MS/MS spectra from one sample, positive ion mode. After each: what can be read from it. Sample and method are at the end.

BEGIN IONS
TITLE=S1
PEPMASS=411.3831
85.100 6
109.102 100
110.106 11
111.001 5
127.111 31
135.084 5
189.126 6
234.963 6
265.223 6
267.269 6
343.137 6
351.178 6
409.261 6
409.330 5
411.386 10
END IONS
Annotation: Composition C26H51O3+; not identified further. This scan alone may not settle the call. tR 8.4 min.

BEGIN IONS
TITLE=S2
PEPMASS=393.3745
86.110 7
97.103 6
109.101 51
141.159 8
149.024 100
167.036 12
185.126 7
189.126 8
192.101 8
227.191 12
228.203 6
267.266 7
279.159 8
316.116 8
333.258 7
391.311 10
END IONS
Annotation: Tentative composition C26H49O2+. This scan alone may not settle the call. tR 8.4 min.

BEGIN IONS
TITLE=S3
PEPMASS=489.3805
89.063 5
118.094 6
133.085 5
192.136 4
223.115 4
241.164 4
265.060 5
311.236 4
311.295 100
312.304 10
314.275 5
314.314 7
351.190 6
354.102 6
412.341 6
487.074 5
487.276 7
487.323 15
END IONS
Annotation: Composition C27H53O7+; not identified further. This scan alone may not settle the call. tR 8.5 min.
Fragment ions: 311.295 C20H39O2+

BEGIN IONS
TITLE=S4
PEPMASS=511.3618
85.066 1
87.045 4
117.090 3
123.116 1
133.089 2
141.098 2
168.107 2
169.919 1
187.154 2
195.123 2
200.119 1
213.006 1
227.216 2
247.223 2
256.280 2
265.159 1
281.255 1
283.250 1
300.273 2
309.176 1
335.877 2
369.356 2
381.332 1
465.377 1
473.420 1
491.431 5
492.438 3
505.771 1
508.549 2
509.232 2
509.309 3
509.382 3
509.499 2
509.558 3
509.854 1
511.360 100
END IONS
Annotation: Tentative composition C27H52NaO7+. Another ion of the same compound would help confirm this. tR 8.5 min.

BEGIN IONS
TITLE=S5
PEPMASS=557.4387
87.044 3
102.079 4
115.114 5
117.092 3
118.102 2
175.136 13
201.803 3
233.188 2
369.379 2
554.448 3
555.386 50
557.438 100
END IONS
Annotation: Tentative composition C30H62NaO7+. Another ion of the same compound would help confirm this. tR 8.5 min.

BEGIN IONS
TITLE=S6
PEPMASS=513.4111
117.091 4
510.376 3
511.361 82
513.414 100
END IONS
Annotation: Tentative composition C28H58NaO6+. Another ion of the same compound would help confirm this. tR 8.5 min.

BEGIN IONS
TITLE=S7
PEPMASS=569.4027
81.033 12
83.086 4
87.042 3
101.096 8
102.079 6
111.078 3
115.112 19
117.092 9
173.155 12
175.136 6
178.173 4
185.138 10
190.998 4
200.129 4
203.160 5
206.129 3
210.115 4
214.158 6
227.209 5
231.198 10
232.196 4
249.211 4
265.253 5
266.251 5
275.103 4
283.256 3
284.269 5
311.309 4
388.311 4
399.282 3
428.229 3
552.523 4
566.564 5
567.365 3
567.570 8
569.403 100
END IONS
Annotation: Tentative composition C30H58NaO8+. This scan alone may not settle the call. tR 8.5 min.

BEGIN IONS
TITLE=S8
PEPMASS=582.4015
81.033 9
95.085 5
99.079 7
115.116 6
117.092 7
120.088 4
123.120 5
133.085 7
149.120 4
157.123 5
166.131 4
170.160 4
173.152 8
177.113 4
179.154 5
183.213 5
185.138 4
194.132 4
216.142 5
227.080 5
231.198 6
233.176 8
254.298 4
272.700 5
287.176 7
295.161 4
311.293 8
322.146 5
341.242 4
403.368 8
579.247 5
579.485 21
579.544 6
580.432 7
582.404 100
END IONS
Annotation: Low-mass fragments fit 157.123 C9H17O2+, 117.092 C6H13O2+, 95.085 C7H11+. tR 8.5 min.

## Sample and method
Source: Homo sapiens
Acquired on: maXis
Study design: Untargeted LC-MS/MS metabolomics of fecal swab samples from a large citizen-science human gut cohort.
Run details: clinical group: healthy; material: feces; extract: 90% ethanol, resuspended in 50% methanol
Title: AmericanGut3K dataset
Repository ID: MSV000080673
